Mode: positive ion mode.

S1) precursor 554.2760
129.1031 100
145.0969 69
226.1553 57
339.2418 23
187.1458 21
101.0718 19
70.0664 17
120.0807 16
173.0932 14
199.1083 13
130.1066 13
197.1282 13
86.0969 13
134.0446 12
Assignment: Tentative composition C29H41NNaO8+. The call may need more than this one scan. Observed at 3.6 min.

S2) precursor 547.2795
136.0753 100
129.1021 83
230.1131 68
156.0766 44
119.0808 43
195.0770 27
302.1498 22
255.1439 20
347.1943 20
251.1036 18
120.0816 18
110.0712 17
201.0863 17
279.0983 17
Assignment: Tentative composition C32H39N2O6+. The call may need more than this one scan. Confidence 0.64. Observed at 3.3 min.
Structure candidates for C16H19NO3 [2M+H]+, most likely first: O=C(C=CC=Cc1ccc(O)c(O)c1)N1CCCCC1 0.30; not listed 0.70
Assigned peaks: 119.0808: C4H11N2O2+; 136.0753: C8H10NO+; 195.0770: C9H11N2O3+; 201.0863: C8H13N2O4+; 251.1036: C12H15N2O4+; 279.0983: C13H15N2O5+; 347.1943: C19H27N2O4+

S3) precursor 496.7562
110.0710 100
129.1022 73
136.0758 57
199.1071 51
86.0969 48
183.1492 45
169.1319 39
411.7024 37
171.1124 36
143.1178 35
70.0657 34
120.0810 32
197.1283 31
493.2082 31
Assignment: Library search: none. No formula scored well. By mass alone: 86.0969 C5H12N+, 70.0657 C4H8N+. Often a marker: 86.0969 (leucine or isoleucine immonium), 70.0657 (proline immonium); isomers are possible. Observed at 3.3 min.

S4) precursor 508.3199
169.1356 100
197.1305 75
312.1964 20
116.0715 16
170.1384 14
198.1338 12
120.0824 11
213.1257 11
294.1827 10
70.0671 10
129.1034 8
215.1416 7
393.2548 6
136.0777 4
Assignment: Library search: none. No formula scored well. By mass alone: 116.0715 C5H10NO2+. Observed at 3.5 min.

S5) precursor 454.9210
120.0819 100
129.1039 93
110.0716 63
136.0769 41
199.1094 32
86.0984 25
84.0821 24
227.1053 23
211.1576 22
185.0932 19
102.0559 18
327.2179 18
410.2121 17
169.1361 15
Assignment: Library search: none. No formula scored well. By mass alone: 102.0559 C4H8NO2+, 84.0821 C5H10N+. Often a marker: 84.0821 (lysine or pipecolate immonium); isomers are possible. Observed at 3.5 min.

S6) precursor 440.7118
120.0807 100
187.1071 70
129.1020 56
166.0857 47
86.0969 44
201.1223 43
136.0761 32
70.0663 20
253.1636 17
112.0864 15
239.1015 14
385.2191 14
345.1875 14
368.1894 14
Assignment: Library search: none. No formula scored well. By mass alone: 86.0969 C5H12N+, 70.0663 C4H8N+. Often a marker: 70.0663 (proline immonium); isomers are possible. Observed at 3.5 min.

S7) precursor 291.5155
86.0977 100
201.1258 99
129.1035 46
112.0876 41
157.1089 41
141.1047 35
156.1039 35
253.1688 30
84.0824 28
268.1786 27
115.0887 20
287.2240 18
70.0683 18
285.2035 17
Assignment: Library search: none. No formula scored well. By mass alone: 86.0977 C5H12N+. Often a marker: 86.0977 (leucine or isoleucine immonium); isomers are possible. Observed at 3.5 min.

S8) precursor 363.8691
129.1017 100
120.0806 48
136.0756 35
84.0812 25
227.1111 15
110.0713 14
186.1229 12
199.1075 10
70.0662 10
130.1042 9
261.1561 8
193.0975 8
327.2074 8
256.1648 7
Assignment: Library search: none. No formula scored well. By mass alone: 84.0812 C5H10N+, 70.0662 C4H8N+. Often a marker: 84.0812 (lysine or pipecolate immonium); isomers are possible. Observed at 3.4 min.

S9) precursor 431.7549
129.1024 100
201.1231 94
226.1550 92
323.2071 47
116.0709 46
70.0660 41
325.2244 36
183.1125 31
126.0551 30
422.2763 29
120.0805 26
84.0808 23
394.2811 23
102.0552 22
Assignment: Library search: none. No formula scored well. By mass alone: 116.0709 C5H10NO2+, 102.0552 C4H8NO2+, 84.0808 C5H10N+, 70.0660 C4H8N+. Often a marker: 84.0808 (lysine or pipecolate immonium), 70.0660 (proline immonium); isomers are possible. Observed at 3.3 min.

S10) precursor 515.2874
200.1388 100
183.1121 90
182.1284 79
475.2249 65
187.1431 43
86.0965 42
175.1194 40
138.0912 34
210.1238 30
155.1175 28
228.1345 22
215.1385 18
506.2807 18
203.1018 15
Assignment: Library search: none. No formula scored well. By mass alone: 86.0965 C5H12N+. Often a marker: 86.0965 (leucine or isoleucine immonium); isomers are possible. Observed at 3.4 min.

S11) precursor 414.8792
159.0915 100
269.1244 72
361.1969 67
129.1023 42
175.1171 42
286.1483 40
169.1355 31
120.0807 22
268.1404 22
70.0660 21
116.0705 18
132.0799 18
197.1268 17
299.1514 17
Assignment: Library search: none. No formula scored well. By mass alone: 116.0705 C5H10NO2+, 70.0660 C4H8N+. Often a marker: 70.0660 (proline immonium); isomers are possible. Observed at 3.4 min.

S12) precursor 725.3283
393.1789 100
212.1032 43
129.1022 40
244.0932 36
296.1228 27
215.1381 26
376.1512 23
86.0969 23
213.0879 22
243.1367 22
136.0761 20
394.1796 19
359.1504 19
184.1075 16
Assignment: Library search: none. No formula scored well. By mass alone: 86.0969 C5H12N+. Often a marker: 86.0969 (leucine or isoleucine immonium); isomers are possible. Observed at 3.4 min.

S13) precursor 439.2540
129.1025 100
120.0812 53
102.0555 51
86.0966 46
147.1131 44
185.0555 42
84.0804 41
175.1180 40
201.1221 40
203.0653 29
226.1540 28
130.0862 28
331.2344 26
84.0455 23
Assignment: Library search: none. No formula scored well. By mass alone: 102.0555 C4H8NO2+, 86.0966 C5H12N+, 84.0804 C5H10N+, 84.0455 C4H6NO+. Often a marker: 86.0966 (leucine or isoleucine immonium), 84.0804 (lysine or pipecolate immonium), 84.0455 (glutamate or glutamine fragment); isomers are possible. Observed at 3.3 min.

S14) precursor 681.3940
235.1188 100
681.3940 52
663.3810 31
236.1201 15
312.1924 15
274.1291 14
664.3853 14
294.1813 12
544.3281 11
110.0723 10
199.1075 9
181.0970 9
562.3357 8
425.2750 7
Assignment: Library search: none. Candidate ion formulas, none certain: C35H57N2O11+ 0.17. Neutral losses: H2O to 663.3810. Observed at 3.3 min.

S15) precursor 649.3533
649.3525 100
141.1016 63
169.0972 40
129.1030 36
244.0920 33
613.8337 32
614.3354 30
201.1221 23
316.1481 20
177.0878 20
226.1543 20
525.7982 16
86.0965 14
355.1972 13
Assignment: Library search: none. No formula scored well. By mass alone: 86.0965 C5H12N+. Often a marker: 86.0965 (leucine or isoleucine immonium); isomers are possible. Observed at 3.3 min.

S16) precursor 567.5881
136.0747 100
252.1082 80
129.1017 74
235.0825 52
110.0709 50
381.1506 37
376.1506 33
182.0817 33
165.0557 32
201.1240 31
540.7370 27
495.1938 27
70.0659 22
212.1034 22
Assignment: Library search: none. No formula scored well. By mass alone: 70.0659 C4H8N+. Often a marker: 70.0659 (proline immonium); isomers are possible. Observed at 3.3 min.

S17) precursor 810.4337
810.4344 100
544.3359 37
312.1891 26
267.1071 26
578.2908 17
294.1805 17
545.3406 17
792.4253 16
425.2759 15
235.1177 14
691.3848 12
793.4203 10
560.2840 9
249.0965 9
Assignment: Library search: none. No formula scored well. Neutral losses: H2O to 792.4253. Observed at 3.4 min.

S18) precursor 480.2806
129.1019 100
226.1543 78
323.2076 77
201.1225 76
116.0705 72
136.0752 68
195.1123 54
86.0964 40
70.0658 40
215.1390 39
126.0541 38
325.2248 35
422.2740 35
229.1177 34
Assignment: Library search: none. No formula scored well. By mass alone: 116.0705 C5H10NO2+, 86.0964 C5H12N+, 70.0658 C4H8N+. Often a marker: 86.0964 (leucine or isoleucine immonium), 70.0658 (proline immonium); isomers are possible. Observed at 3.4 min.

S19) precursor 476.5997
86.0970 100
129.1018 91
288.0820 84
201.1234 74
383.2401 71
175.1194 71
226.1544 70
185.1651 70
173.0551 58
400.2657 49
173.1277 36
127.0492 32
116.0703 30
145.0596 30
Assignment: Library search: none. No formula scored well. By mass alone: 145.0596 C5H9N2O3+, 116.0703 C5H10NO2+, 86.0970 C5H12N+. Often a marker: 86.0970 (leucine or isoleucine immonium); isomers are possible. Observed at 3.4 min.

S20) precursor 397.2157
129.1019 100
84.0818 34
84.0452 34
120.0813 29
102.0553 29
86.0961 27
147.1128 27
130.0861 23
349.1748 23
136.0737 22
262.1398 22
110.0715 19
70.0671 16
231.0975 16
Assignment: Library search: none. No formula scored well. By mass alone: 102.0553 C4H8NO2+, 86.0961 C5H12N+, 84.0818 C5H10N+, 84.0452 C4H6NO+. Often a marker: 86.0961 (leucine or isoleucine immonium), 84.0818 (lysine or pipecolate immonium), 84.0452 (glutamate or glutamine fragment); isomers are possible. Observed at 3.3 min.

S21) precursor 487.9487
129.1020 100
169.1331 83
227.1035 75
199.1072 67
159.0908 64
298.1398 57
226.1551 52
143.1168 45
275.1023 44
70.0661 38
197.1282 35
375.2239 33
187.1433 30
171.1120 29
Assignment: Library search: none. No formula scored well. By mass alone: 70.0661 C4H8N+. Often a marker: 70.0661 (proline immonium); isomers are possible. Observed at 3.3 min.

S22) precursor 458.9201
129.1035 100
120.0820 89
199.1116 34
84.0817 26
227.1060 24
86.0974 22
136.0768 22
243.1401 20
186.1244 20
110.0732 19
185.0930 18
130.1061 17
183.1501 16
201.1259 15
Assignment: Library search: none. No formula scored well. By mass alone: 86.0974 C5H12N+, 84.0817 C5H10N+. Often a marker: 86.0974 (leucine or isoleucine immonium), 84.0817 (lysine or pipecolate immonium); isomers are possible. Observed at 3.5 min.

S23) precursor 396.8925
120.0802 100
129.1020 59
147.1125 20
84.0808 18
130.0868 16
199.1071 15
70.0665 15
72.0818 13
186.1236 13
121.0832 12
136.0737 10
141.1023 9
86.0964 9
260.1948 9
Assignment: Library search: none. No formula scored well. By mass alone: 86.0964 C5H12N+, 84.0808 C5H10N+, 72.0818 C4H10N+, 70.0665 C4H8N+. Often a marker: 84.0808 (lysine or pipecolate immonium); isomers are possible. Observed at 3.5 min.

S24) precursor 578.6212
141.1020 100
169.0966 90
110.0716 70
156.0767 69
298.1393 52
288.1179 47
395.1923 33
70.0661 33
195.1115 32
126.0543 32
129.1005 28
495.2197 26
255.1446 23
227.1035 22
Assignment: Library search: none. No formula scored well. By mass alone: 70.0661 C4H8N+. Often a marker: 70.0661 (proline immonium); isomers are possible. Observed at 3.4 min.

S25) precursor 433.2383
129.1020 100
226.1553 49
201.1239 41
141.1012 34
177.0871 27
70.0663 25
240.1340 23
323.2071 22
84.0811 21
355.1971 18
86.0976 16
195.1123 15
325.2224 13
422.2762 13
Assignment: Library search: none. No formula scored well. By mass alone: 86.0976 C5H12N+, 84.0811 C5H10N+, 70.0663 C4H8N+. Often a marker: 86.0976 (leucine or isoleucine immonium), 84.0811 (lysine or pipecolate immonium), 70.0663 (proline immonium); isomers are possible. Observed at 3.3 min.

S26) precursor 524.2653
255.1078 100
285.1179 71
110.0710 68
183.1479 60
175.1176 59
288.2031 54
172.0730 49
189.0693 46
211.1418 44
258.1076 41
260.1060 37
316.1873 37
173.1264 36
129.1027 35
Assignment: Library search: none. No formula scored well. Observed at 3.4 min.

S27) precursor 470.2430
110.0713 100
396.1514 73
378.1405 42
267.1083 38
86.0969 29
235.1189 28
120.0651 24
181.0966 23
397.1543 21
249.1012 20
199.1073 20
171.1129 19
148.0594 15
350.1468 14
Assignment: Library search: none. No formula scored well. By mass alone: 86.0969 C5H12N+. Often a marker: 86.0969 (leucine or isoleucine immonium); isomers are possible. Observed at 3.5 min.

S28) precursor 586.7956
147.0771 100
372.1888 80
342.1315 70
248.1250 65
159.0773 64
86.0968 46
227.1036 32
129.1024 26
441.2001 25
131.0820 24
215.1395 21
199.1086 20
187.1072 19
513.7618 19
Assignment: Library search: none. No formula scored well. By mass alone: 86.0968 C5H12N+. Often a marker: 86.0968 (leucine or isoleucine immonium); isomers are possible. Observed at 3.6 min.

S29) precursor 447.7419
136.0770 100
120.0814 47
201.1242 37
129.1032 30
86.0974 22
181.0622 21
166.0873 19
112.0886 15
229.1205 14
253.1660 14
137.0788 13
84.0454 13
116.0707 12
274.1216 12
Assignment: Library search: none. No formula scored well. By mass alone: 116.0707 C5H10NO2+, 86.0974 C5H12N+, 84.0454 C4H6NO+. Often a marker: 86.0974 (leucine or isoleucine immonium); isomers are possible. Observed at 3.6 min.

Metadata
Source given for the study: food metagenome
Instrument: maXis
Sample: material: beef; method: C18 reversed-phase UHPLC, maXis Impact, positive mode; extract: ethanol
Title: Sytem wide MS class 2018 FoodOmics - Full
